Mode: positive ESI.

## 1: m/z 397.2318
m/z 60.0812 (rel. 15) C3H10N+; 67.0545 (rel. 15) C5H7+; 81.0701 (rel. 31) C6H9+; 84.0809 (rel. 100) C5H10N+; 85.0286 (rel. 67) C4H5O2+; 93.0700 (rel. 38) C7H9+; 95.0855 (rel. 51) C7H11+; 105.0699 (rel. 27) C8H9+; 107.0856 (rel. 39) C8H11+; 109.1013 (rel. 67) C8H13+; 119.0854 (rel. 28) C9H11+; 121.1011 (rel. 40) C9H13+; 129.1023 (rel. 54) C6H13N2O+; 130.0863 (rel. 33) C6H12NO2+; 131.0490 (rel. 15) C9H7O+; 133.1011 (rel. 18) C10H13+; 135.1170 (rel. 32) C10H15+; 147.1170 (rel. 42) C11H15+; 149.1323 (rel. 16) C11H17+; 161.1325 (rel. 16) C12H17+; 163.0753 (rel. 26) C10H11O2+; 167.1431 (rel. 17) C11H19O+; 177.1275 (rel. 19) C12H17O+; 185.1540 (rel. 18) C11H21O2+; 203.1798 (rel. 48) C15H23+; 209.1172 (rel. 17) C12H17O3+; 335.2551 (rel. 15); 379.2232 (rel. 25) C20H31N2O5+.
-> Best ion formula, uncertain: C20H33N2O6+. This scan alone may not settle the call. Confidence 0.70. It comes off at 4.2 min.

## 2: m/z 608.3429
m/z 58.0201 (rel. 4); 76.0396 (rel. 9) C2H6NO2+; 95.0856 (rel. 5) C7H11+; 105.0699 (rel. 4) C8H9+; 109.1012 (rel. 7) C8H13+; 114.0667 (rel. 5); 121.1017 (rel. 6) C9H13+; 126.0548 (rel. 9) C6H8NO2+; 138.0553 (rel. 8) C7H8NO2+; 147.1167 (rel. 6) C11H15+; 158.0815 (rel. 10) C7H12NO3+; 164.8093 (rel. 4); 180.1024 (rel. 17) C10H14NO2+; 186.0761 (rel. 7) C8H12NO4+; 187.1118 (rel. 4) C13H15O+; 197.9065 (rel. 4); 204.0869 (rel. 10) C8H14NO5+; 207.2098 (rel. 4) C15H27+; 215.1794 (rel. 6) C16H23+; 239.0014 (rel. 5); 283.2993 (rel. 5) C19H39O+; 321.2563 (rel. 20) C24H33+; 339.2696 (rel. 23) C24H35O+; 369.2004 (rel. 5); 414.3008 (rel. 100) C26H40NO3+; 415.3028 (rel. 6); 522.2724 (rel. 5); 544.6533 (rel. 5).
-> Best ion formula, uncertain: C32H50NO10+. Confidence 0.74. It comes off at 4.2 min.
Chance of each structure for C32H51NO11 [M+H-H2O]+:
0.21 Glycochenodeoxycholic acid 3-glucuronide, CC(CCC(=O)NCC(=O)O)C1CCC2C3C(O)CC4CC(OC5OC(C(=O)O)C(O)C(O)C5O)CCC4(C)C3CCC12C
0.79 not listed

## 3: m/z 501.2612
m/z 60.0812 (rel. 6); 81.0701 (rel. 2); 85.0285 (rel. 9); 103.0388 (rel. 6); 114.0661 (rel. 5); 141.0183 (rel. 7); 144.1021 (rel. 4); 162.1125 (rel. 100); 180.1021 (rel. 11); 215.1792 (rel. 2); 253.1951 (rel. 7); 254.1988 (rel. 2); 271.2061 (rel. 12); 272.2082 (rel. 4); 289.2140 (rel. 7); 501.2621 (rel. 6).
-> By mass alone: 162.1125 C7H16NO3+, 141.0183 C6H5O4+, 114.0661 C4H8N3O+, 103.0388 C4H7O3+, 85.0285 C4H5O2+, 60.0812 C3H10N+. It comes off at 4.2 min.

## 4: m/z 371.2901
m/z 60.0813 (rel. 7) C3H10N+; 69.0703 (rel. 8) C5H9+; 81.0701 (rel. 26) C6H9+; 83.0855 (rel. 9) C6H11+; 84.0809 (rel. 82) C5H10N+; 85.0286 (rel. 31) C4H5O2+; 85.0398 (rel. 25) C3H5N2O+; 91.0544 (rel. 7) C7H7+; 93.0702 (rel. 6) C7H9+; 95.0856 (rel. 22) C7H11+; 97.1010 (rel. 7) C7H13+; 107.0859 (rel. 9) C8H11+; 109.1013 (rel. 7) C8H13+; 114.0664 (rel. 7); 123.1164 (rel. 9) C9H15+; 128.0712 (rel. 6) C6H10NO2+; 130.0863 (rel. 75) C6H12NO2+; 133.1009 (rel. 6) C10H13+; 151.1119 (rel. 6) C10H15O+; 159.1170 (rel. 9) C12H15+; 173.1318 (rel. 7) C13H17+; 182.1906 (rel. 19) C12H24N+; 242.2115 (rel. 9) C14H28NO2+; 291.1573 (rel. 20); 311.2685 (rel. 50) C18H35N2O2+; 337.1646 (rel. 8); 353.2476 (rel. 6); 371.2918 (rel. 100) precursor.
-> Ion C20H39N2O4+, likely [M+H]+ of C20H38N2O4; structure open. Confidence 0.75. It comes off at 4.2 min.

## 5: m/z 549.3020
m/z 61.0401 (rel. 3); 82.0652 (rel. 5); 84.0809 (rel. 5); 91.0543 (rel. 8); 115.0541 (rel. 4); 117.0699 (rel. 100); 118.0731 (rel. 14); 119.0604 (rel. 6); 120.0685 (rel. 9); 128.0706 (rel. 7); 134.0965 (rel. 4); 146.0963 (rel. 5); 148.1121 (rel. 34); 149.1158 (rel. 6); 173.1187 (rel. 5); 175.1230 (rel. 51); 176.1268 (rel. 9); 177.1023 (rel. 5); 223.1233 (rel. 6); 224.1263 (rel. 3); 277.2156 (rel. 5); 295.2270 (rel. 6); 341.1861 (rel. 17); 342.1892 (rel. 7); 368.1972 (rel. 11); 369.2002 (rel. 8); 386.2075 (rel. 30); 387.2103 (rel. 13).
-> By mass alone: 148.1121 C10H14N+, 146.0963 C10H12N+, 128.0706 C6H10NO2+, 119.0604 C7H7N2+, 117.0699 C9H9+, 91.0543 C7H7+, 84.0809 C5H10N+. It comes off at 4.2 min.

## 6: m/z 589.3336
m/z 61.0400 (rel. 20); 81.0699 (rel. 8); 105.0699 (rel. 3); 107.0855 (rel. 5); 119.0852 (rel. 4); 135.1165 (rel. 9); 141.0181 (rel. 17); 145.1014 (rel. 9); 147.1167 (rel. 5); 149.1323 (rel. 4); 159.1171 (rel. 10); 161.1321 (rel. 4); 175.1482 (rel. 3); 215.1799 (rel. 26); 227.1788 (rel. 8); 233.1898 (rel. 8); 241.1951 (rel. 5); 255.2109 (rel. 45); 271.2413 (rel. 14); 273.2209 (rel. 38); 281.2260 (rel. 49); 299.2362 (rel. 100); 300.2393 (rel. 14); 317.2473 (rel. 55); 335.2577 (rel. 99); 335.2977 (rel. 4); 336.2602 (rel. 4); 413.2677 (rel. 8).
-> By mass alone: 159.1171 C12H15+, 145.1014 C11H13+, 135.1165 C10H15+, 107.0855 C8H11+, 81.0699 C6H9+. Tentative formulas, best first: C28H49N2O11+ 0.16. It comes off at 4.3 min.

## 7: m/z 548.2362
m/z 82.0652 (rel. 5) C5H8N+; 84.0808 (rel. 4) C5H10N+; 91.0542 (rel. 6) C7H7+; 115.0541 (rel. 4); 117.0699 (rel. 100) C9H9+; 118.0731 (rel. 3); 119.0603 (rel. 8) C7H7N2+; 120.0682 (rel. 11) C7H8N2+•; 128.0706 (rel. 9) C6H10NO2+; 134.0965 (rel. 4); 146.0963 (rel. 6) C10H12N+; 148.1121 (rel. 35) C10H14N+; 163.1231 (rel. 3); 175.1230 (rel. 63) C11H15N2+; 176.1269 (rel. 3); 177.1021 (rel. 7) C10H13N2O+; 188.1183 (rel. 3); 223.1233 (rel. 9); 291.1847 (rel. 4); 324.2064 (rel. 4); 341.1862 (rel. 20); 356.1965 (rel. 5); 368.1972 (rel. 20); 369.1976 (rel. 2); 386.1610 (rel. 4); 386.2072 (rel. 45); 387.2112 (rel. 4); 530.2283 (rel. 4).
-> Best ion formula, uncertain: C28H33F3N3O5+. Confidence 0.59. It comes off at 4.3 min.
Chance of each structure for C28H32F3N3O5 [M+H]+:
0.12 O=C(CC1CCC2C(COCC(O)CN2C(=O)Nc2ccc(C(F)(F)F)cc2)O1)NC1Cc2ccccc2C1
0.88 not listed

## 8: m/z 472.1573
m/z 91.0542 (rel. 19) C7H7+; 97.0284 (rel. 13) C5H5O2+; 119.0855 (rel. 14) C9H11+; 126.0548 (rel. 7) C6H8NO2+; 142.0503 (rel. 2); 144.0660 (rel. 4) C6H10NO3+; 146.0965 (rel. 2); 152.0341 (rel. 5) C7H6NO3+; 170.0448 (rel. 2); 188.0554 (rel. 100) C7H10NO5+; 189.0588 (rel. 2); 206.0660 (rel. 24) C7H12NO6+; 237.1485 (rel. 5) C14H21O3+; 292.1177 (rel. 8) C15H18NO5+; 472.1556 (rel. 5) precursor.
-> [M+H]+ of C22H24F3NO7; best candidate, uncertain: Norfluoxetine glucuronide, O=C(O)C1OC(NCCC(Oc2ccc(C(F)(F)F)cc2)c2ccccc2)C(O)C(O)C1O. Confidence 0.66. It comes off at 4.3 min.
Chance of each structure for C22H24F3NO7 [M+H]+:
0.66 Norfluoxetine glucuronide, O=C(O)C1OC(NCCC(Oc2ccc(C(F)(F)F)cc2)c2ccccc2)C(O)C(O)C1O
0.34 not listed

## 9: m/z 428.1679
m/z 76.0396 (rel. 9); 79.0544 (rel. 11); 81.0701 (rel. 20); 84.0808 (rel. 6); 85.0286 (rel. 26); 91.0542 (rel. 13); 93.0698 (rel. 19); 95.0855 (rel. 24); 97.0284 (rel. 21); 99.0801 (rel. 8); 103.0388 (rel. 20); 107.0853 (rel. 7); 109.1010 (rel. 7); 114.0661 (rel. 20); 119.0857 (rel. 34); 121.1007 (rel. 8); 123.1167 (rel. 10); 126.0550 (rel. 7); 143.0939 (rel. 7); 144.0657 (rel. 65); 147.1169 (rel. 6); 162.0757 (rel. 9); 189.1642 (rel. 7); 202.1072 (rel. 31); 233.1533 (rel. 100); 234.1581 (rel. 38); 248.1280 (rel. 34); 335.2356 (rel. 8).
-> By mass alone: 147.1169 C11H15+, 144.0657 C6H10NO3+, 126.0550 C6H8NO2+, 123.1167 C9H15+, 121.1007 C9H13+, 119.0857 C9H11+, 114.0661 C4H8N3O+, 109.1010 C8H13+, 107.0853 C8H11+, 103.0388 C4H7O3+, 99.0801 C6H11O+, 97.0284 C5H5O2+, 95.0855 C7H11+, 93.0698 C7H9+, 91.0542 C7H7+, 85.0286 C4H5O2+, 84.0808 C5H10N+, 81.0701 C6H9+, 79.0544 C6H7+, 76.0396 C2H6NO2+. Tentative formulas, best first: C21H27NNaO7+ 0.11. It comes off at 4.3 min.

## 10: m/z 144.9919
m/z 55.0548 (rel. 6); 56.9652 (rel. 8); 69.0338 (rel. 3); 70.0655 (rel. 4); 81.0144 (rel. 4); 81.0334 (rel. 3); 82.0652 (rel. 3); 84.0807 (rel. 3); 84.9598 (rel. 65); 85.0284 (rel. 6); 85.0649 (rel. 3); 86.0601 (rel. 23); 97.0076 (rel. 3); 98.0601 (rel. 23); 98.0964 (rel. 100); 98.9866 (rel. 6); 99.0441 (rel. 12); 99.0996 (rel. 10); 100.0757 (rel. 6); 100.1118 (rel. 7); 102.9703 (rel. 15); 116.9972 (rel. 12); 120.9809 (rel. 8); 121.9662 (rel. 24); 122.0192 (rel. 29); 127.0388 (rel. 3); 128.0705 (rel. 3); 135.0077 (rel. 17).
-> Neutral losses: CO to 116.9972. It comes off at 4.4 min.

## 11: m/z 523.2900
m/z 67.0545 (rel. 23) C5H7+; 69.0703 (rel. 16) C5H9+; 79.0544 (rel. 10) C6H7+; 81.0700 (rel. 46) C6H9+; 83.0856 (rel. 21) C6H11+; 93.0696 (rel. 13) C7H9+; 95.0855 (rel. 33) C7H11+; 97.0647 (rel. 9) C6H9O+; 107.0853 (rel. 14) C8H11+; 109.1012 (rel. 32) C8H13+; 121.1012 (rel. 34) C9H13+; 123.1166 (rel. 24) C9H15+; 133.1011 (rel. 11) C10H13+; 135.1167 (rel. 37) C10H15+; 137.0960 (rel. 9) C9H13O+; 137.1325 (rel. 11) C10H17+; 143.0702 (rel. 27) C7H11O3+; 149.1327 (rel. 18) C11H17+; 157.0863 (rel. 13) C8H13O3+; 161.0810 (rel. 9) C7H13O4+; 163.1118 (rel. 10) C11H15O+; 175.0965 (rel. 13) C8H15O4+; 205.1948 (rel. 35) C15H25+; 215.1799 (rel. 20) C16H23+; 233.1897 (rel. 40) C16H25O+; 251.2003 (rel. 100) C16H27O2+; 269.2108 (rel. 40) C16H29O3+; 346.2434 (rel. 16).
-> Best ion formula, uncertain: C28H43O9+. This ion alone may not settle the call. Confidence 0.64. It comes off at 4.4 min.

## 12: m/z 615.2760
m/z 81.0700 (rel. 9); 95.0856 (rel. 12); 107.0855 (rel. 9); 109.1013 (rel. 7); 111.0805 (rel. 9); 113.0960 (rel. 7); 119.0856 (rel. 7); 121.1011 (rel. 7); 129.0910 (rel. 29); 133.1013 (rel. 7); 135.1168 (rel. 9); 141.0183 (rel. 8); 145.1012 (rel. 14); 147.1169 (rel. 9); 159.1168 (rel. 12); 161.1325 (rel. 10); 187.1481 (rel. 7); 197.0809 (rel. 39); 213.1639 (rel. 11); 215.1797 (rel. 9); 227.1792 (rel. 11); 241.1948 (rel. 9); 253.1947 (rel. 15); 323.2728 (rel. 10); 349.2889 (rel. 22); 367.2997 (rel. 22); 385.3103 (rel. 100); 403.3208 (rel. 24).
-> By mass alone: 161.1325 C12H17+, 159.1168 C12H15+, 147.1169 C11H15+, 145.1012 C11H13+, 141.0183 C6H5O4+, 135.1168 C10H15+, 133.1013 C10H13+, 129.0910 C7H13O2+, 121.1011 C9H13+, 119.0856 C9H11+, 113.0960 C7H13O+, 111.0805 C7H11O+, 109.1013 C8H13+, 107.0855 C8H11+, 95.0856 C7H11+, 81.0700 C6H9+. Tentative formulas, best first: C28H43N2O13+ 0.44. It comes off at 4.4 min.

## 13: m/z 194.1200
m/z 58.0656 (rel. 16) C3H8N+; 61.0400 (rel. 2); 70.0654 (rel. 3) C4H8N+; 74.9311 (rel. 1); 83.0492 (rel. 1); 89.0597 (rel. 8); 93.0698 (rel. 2); 98.9865 (rel. 6); 105.0332 (rel. 1); 105.0694 (rel. 1); 107.0490 (rel. 1); 107.0855 (rel. 1); 111.9677 (rel. 1); 116.9972 (rel. 9); 120.0444 (rel. 1); 133.1009 (rel. 1); 135.0078 (rel. 10); 135.0440 (rel. 55) C8H7O2+; 149.0602 (rel. 2); 149.0967 (rel. 1); 152.9324 (rel. 4); 152.9738 (rel. 6); 153.0662 (rel. 9); 170.9435 (rel. 9); 170.9841 (rel. 4); 177.0293 (rel. 2); 194.1175 (rel. 100) precursor.
-> Ion C11H16NO2+, likely [M+H]+ of C11H15NO2; structure open. Confidence 0.84. It comes off at 4.4 min.

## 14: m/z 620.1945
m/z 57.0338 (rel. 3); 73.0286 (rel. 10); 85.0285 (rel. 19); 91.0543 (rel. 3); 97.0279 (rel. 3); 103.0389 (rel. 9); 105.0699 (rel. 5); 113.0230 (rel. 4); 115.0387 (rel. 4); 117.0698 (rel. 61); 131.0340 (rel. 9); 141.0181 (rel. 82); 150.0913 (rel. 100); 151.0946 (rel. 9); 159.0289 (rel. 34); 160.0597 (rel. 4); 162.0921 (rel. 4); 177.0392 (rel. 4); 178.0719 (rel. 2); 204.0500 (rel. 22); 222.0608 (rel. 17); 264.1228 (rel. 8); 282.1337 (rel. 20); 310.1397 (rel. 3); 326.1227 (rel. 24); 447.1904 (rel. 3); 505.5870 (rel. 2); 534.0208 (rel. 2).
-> By mass alone: 159.0289 C6H7O5+, 150.0913 C9H12NO+, 131.0340 C5H7O4+, 117.0698 C9H9+, 103.0389 C4H7O3+, 85.0285 C4H5O2+, 73.0286 C3H5O2+. It comes off at 4.5 min.

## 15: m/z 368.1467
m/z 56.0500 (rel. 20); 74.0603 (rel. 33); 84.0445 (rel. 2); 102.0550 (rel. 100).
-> By mass alone: 102.0550 C4H8NO2+, 74.0603 C3H8NO+, 56.0500 C3H6N+. Tentative formulas, best first: C19H23NNaO5+ 0.21. It comes off at 4.5 min.

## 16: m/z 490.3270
m/z 76.0395 (rel. 35) C2H6NO2+; 81.0700 (rel. 48) C6H9+; 93.0698 (rel. 17) C7H9+; 95.0854 (rel. 9) C7H11+; 105.0699 (rel. 10) C8H9+; 107.0855 (rel. 13) C8H11+; 112.0756 (rel. 35) C6H10NO+; 119.0856 (rel. 9) C9H11+; 121.1013 (rel. 11) C9H13+; 135.1165 (rel. 9) C10H15+; 147.1169 (rel. 10) C11H15+; 158.0812 (rel. 17) C7H12NO3+; 159.1170 (rel. 12) C12H15+; 161.1327 (rel. 12) C12H17+; 199.1483 (rel. 16) C15H19+; 209.1328 (rel. 24) C16H17+; 211.1486 (rel. 10) C16H19+; 213.1632 (rel. 18) C16H21+; 227.1429 (rel. 26) C16H19O+; 229.0861 (rel. 24) C14H13O3+; 314.1736 (rel. 22); 319.2417 (rel. 46) C24H31+; 332.2216 (rel. 9) C20H30NO3+; 337.2524 (rel. 60) C24H33O+; 412.2844 (rel. 100) C26H38NO3+; 455.2900 (rel. 24) C27H39N2O4+; 472.3171 (rel. 17) C27H42N3O4+; 490.3279 (rel. 38) precursor.
-> Best ion formula, uncertain: C27H44N3O5+. Confidence 0.71. It comes off at 4.5 min.

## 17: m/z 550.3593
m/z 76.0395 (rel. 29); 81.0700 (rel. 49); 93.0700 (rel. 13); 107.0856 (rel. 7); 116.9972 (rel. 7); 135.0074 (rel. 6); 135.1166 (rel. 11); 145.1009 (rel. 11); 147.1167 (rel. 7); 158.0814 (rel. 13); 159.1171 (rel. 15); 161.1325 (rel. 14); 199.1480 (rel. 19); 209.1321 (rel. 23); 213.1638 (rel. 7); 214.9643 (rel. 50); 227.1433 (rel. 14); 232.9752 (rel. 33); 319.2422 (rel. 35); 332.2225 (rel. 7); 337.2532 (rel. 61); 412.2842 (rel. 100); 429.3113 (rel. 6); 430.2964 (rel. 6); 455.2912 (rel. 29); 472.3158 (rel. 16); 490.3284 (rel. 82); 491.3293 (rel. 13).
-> By mass alone: 161.1325 C12H17+, 159.1171 C12H15+, 158.0814 C7H12NO3+, 147.1167 C11H15+, 145.1009 C11H13+, 135.1166 C10H15+, 107.0856 C8H11+, 93.0700 C7H9+, 81.0700 C6H9+, 76.0395 C2H6NO2+. It comes off at 4.5 min.

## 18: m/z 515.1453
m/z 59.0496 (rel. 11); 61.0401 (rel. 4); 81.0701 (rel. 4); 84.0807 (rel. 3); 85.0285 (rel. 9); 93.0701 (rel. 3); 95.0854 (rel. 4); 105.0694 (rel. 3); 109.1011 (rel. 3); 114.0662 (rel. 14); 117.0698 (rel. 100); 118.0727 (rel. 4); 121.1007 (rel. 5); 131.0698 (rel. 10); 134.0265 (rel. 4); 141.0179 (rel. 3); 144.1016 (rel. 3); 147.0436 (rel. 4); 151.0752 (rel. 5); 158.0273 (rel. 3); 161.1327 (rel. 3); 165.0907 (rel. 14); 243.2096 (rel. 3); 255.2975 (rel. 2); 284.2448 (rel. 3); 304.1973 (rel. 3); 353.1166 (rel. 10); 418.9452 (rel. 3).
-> By mass alone: 117.0698 C9H9+, 114.0662 C4H8N3O+, 85.0285 C4H5O2+, 59.0496 C3H7O+. It comes off at 4.5 min.

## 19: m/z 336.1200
m/z 60.0448 (rel. 3); 85.0285 (rel. 3); 91.0543 (rel. 15) C7H7+; 115.0541 (rel. 4) C9H7+; 190.0474 (rel. 100) C8H7F3NO+; 191.0506 (rel. 3); 199.0363 (rel. 8); 232.0579 (rel. 23) C10H9F3NO2+; 237.0708 (rel. 3); 249.0883 (rel. 4); 257.0771 (rel. 3); 277.0831 (rel. 57) C16H12F3O+; 278.0865 (rel. 4).
-> Ion C18H17F3NO2+, likely [M+H]+ of C18H16F3NO2; structure open. Confidence 0.82. It comes off at 4.6 min.

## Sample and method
Species: Homo sapiens
Acquired on: Q Exactive
Preparation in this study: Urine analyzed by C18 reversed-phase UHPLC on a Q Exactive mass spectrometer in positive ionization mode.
Run details: method: C18 RP-UHPLC positive mode, Q Exactive; material: urine; clinical group: healthy
Dataset: SEED Grants - - Urine
Repository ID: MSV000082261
